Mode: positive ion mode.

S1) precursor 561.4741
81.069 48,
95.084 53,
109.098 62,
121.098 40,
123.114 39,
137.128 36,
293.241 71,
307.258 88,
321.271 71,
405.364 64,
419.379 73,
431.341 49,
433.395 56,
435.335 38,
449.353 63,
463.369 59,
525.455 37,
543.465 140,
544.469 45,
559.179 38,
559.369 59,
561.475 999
Neutral losses: H2O to 543.465, 2 H2O to 525.455. Eluted at 6.8 min.

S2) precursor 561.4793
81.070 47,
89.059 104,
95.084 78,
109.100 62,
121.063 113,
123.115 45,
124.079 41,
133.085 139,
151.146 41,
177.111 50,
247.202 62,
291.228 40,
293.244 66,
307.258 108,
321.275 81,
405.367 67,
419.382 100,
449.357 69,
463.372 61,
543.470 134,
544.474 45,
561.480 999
Neutral losses: H2O to 543.470. By mass alone: 89.059 C4H9O2+. Often a marker: 89.059 (polyethylene glycol unit); isomers are possible. Eluted at 6.9 min.

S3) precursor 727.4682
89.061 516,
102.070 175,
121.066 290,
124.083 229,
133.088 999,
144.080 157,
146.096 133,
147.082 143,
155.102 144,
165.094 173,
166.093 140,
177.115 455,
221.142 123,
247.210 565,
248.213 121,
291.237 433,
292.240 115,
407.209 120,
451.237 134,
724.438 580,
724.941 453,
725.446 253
By mass alone: 89.061 C4H9O2+. Often a marker: 89.061 (polyethylene glycol unit); isomers are possible. Eluted at 6.9 min.

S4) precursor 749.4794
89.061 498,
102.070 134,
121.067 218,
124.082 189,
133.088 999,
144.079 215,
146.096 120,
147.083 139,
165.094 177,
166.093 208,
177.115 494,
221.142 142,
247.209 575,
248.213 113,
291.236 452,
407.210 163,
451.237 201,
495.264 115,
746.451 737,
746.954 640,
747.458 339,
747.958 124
By mass alone: 89.061 C4H9O2+. Often a marker: 89.061 (polyethylene glycol unit); isomers are possible. Eluted at 7.0 min.

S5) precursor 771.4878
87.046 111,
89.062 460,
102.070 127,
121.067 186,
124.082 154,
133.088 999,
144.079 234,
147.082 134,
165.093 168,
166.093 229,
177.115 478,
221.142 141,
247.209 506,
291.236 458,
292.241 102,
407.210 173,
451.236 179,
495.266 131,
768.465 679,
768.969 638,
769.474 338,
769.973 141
By mass alone: 89.062 C4H9O2+, 87.046 C4H7O2+. Often a marker: 89.062 (polyethylene glycol unit); isomers are possible. Eluted at 7.0 min.

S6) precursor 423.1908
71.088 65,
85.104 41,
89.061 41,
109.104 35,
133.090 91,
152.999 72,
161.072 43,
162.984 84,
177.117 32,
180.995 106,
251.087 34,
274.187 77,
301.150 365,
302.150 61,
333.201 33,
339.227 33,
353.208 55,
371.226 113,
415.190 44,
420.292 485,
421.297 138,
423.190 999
By mass alone: 89.061 C4H9O2+, 71.088 C5H11+. Eluted at 7.2 min.

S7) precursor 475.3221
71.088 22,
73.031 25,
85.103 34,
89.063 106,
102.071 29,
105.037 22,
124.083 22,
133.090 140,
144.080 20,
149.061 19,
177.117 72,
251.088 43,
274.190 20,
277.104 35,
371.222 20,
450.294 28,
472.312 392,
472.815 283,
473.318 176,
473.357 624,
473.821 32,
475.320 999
Ion formula probably C27H43N2O5+. This spectrum alone may not be enough to confirm it. Much of the strong signal is not assigned to this ion. Eluted at 7.2 min.

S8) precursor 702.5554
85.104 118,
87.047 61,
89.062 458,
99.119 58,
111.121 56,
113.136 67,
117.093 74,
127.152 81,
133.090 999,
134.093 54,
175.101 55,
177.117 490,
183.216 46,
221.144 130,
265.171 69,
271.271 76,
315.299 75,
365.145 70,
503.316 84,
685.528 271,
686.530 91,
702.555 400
Neutral losses: NH3 to 685.528. By mass alone: 117.093 C6H13O2+, 99.119 C7H15+. Eluted at 7.3 min.

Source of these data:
Sample origin: Homo sapiens
Instrument: maXis
Preparation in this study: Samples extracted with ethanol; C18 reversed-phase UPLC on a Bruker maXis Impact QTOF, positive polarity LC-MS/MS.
Clinical group: healthy late preterm infant
Material: oral cavity swab
Method: C18 RP-UPLC maXis Impact positive mode
